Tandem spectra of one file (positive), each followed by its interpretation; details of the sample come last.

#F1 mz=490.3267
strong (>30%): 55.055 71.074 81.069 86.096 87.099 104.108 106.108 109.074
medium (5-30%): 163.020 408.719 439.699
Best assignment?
Composition C23H50NNaO6P+; not identified further. This scan alone may not settle the call. RT 1.9 min.

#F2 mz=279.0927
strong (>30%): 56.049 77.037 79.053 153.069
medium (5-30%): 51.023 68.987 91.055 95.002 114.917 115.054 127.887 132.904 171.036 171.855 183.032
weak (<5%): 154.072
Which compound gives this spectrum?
Ion formula probably C18H16OP+. RT 1.8 min.

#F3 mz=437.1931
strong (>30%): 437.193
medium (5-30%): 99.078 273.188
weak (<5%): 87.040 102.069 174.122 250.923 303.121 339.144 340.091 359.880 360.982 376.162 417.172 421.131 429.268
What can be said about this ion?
Ion formula probably C24H30NaO6+. This scan alone may not settle the call. RT 1.9 min.

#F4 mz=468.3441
strong (>30%): 86.096 [C5H12N+] 104.106 [C5H14NO+]
medium (5-30%): 60.081 [C3H10N+] 125.000 [C2H6O4P+] 166.061 [C9H10O3+•] 184.072 [C5H15NO4P+]
weak (<5%): 57.070 [C4H9+] 71.084 105.110 185.076
Which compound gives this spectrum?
Likely the lipid LPC O-15:0 (C23H50NO6P, [M+H]+). Confidence 0.72. RT 1.9 min.

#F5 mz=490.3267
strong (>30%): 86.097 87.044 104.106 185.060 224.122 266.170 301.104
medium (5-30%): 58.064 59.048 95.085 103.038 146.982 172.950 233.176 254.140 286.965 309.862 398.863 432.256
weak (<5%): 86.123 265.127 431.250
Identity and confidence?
A weak lead: LPC O-15:0, C23H50NO6P, [M+Na]+. RT 1.9 min.

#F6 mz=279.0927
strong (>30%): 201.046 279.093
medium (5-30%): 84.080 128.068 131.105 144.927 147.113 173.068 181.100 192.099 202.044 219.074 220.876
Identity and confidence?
Neutral losses: C6H6 to 201.046. Fragments with one fitting formula: 84.080 C5H10N+. RT 1.8 min.

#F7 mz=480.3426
strong (>30%): 86.097 [C5H12N+] 104.107 [C5H14NO+]
medium (5-30%): 60.082 [C3H10N+] 83.085 [C6H11+] 111.081 [C7H11O+] 115.958 120.004 122.057 123.039 123.116 [C9H15+] 125.001 133.087 166.061 [C9H10O3+•] 174.126 184.073 [C5H15NO4P+] 278.812 280.823 379.136
Which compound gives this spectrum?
A weak lead: LPC O-16:1, C24H50NO6P, [M+H]+. Confidence 0.56. RT 1.8 min.

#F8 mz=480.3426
strong (>30%): 58.064 [C3H8N+] 86.097 [C5H12N+] 104.107 [C5H14NO+] 124.997 174.127 [C12H16N+] 265.156 [C12H26O4P+]
medium (5-30%): 55.053 90.063 98.984 [H4O4P+] 105.067 126.003 166.059 207.865
Which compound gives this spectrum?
Likely the lipid LPC O-16:1 (C24H50NO6P, [M+H]+). Confidence 0.81. RT 1.8 min.

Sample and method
Species: Tunicata
Instrument: 6545 Q-TOF LC/MS
Preparation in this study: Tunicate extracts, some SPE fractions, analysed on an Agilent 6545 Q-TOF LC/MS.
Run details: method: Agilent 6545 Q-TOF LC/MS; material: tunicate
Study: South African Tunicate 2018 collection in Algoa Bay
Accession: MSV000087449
